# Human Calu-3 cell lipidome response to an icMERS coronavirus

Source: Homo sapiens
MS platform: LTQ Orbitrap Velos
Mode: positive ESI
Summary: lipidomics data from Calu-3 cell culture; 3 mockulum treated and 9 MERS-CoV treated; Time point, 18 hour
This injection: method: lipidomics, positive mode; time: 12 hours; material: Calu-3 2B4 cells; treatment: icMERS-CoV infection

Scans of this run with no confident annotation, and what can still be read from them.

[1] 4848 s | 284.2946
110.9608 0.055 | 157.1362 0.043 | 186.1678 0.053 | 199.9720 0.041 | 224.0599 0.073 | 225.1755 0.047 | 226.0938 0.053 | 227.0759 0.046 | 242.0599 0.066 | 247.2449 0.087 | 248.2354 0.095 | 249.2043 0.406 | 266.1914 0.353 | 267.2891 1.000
Ion formula probably C18H38NO+. Some main peaks are unassigned, so the spectrum may be mixed.

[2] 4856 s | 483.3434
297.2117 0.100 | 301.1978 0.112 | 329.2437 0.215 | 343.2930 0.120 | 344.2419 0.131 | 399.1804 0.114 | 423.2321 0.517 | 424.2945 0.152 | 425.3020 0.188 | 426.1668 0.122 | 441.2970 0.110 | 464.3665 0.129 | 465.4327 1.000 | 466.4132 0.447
Ion formula probably C29H48NaO4+. This ion alone may not settle the call.

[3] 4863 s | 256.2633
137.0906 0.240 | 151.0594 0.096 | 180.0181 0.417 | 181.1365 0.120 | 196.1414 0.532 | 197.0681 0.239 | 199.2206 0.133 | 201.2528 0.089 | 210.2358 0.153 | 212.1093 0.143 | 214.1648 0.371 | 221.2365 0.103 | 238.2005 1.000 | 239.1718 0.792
Ion formula probably C16H34NO+. Some main peaks are unassigned, so the spectrum may be mixed.

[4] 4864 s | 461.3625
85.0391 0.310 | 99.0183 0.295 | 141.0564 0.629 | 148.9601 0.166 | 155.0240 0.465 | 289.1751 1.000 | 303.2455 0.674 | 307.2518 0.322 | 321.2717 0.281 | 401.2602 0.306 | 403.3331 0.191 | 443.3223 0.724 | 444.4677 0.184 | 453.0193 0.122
Ion formula probably C29H49O4+. A better scan would help confirm this. Some main peaks are unassigned, so the spectrum may be mixed.

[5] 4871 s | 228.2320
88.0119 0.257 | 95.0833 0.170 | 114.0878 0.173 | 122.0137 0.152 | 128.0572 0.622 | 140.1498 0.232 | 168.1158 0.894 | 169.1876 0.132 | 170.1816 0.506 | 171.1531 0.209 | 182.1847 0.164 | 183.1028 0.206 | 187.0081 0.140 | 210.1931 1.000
Ion formula probably C14H30NO+. Some main peaks are unassigned, so the spectrum may be mixed.

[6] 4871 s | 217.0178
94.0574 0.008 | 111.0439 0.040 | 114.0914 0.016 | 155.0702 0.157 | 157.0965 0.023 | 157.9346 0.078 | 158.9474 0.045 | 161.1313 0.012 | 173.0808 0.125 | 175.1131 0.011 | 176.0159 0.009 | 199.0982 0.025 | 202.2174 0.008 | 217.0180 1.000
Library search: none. No confident formula. By mass alone: 111.0439 C6H7O2+.

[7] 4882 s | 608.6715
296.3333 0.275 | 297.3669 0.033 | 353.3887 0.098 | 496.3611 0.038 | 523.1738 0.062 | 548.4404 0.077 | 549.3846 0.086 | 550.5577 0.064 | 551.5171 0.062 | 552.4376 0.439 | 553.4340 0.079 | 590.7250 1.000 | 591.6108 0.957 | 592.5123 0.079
Likely inorganic or metal-containing ion.

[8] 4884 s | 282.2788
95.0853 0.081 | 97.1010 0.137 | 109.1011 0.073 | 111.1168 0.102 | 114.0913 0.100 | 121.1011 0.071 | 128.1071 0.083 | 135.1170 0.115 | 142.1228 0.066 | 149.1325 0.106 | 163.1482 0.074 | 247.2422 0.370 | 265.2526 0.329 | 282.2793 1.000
A weak lead: FA 18:1 amide, C18H35NO, [M+H]+.
Assigned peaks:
95.0853 C7H11+ (loss of C11H25NO)
97.1010 C7H13+ (loss of C11H23NO)
109.1011 C8H13+ (loss of C10H23NO)
111.1168 C8H15+ (loss of C10H21NO)
114.0913 C6H12NO+ (loss of C12H24)
121.1011 C9H13+ (loss of C9H23NO)
128.1071 C7H14NO+ (loss of C11H22)
135.1170 C10H15+ (loss of C8H21NO)
142.1228 C8H16NO+ (loss of C10H20)
149.1325 C11H17+ (loss of C7H19NO)
247.2422 C18H31+ (loss of H2O + NH3)
265.2526 C18H33O+ (loss of NH3)
282.2793 C18H36NO+ precursor
